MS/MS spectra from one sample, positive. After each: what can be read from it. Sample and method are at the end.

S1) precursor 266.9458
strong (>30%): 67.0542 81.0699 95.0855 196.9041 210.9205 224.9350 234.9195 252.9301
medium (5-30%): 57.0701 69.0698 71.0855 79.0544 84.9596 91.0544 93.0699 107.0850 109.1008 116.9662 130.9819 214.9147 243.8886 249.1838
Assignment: Mass differences fit CH4O to 234.9195, C2H2O to 224.9350. Small ions: 57.0701 C4H9+. RT = 24 s

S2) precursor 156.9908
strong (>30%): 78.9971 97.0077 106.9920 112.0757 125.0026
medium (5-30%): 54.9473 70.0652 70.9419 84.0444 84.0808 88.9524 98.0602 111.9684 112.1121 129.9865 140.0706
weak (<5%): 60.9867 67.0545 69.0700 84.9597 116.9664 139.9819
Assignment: Mass differences fit CH3NO to 111.9684. RT = 37 s

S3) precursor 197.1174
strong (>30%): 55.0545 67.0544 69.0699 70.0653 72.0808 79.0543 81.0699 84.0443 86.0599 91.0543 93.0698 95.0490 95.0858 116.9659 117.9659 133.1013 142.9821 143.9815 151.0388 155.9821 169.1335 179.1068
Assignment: Mass differences fit H2O to 179.1068, CH2O2 + H2O to 133.1013. Small ions: 133.1013 C10H13+, 95.0858 C7H11+, 95.0490 C6H7O+, 93.0698 C7H9+, 91.0543 C7H7+, 81.0699 C6H9+, 79.0543 C6H7+, 72.0808 C4H10N+, 69.0699 C5H9+, 67.0544 C5H7+, 55.0545 C4H7+. Often a marker: 91.0543 (benzyl or tropylium); isomers are possible. RT = 64 s

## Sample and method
Instrument: Q Exactive
Study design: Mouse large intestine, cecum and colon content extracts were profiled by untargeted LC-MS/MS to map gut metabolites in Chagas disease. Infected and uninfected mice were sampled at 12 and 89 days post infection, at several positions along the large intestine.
Run type: blank
Method: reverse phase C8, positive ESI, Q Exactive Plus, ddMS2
Title: Mice GIMap Large-Intestine Positive
Accession: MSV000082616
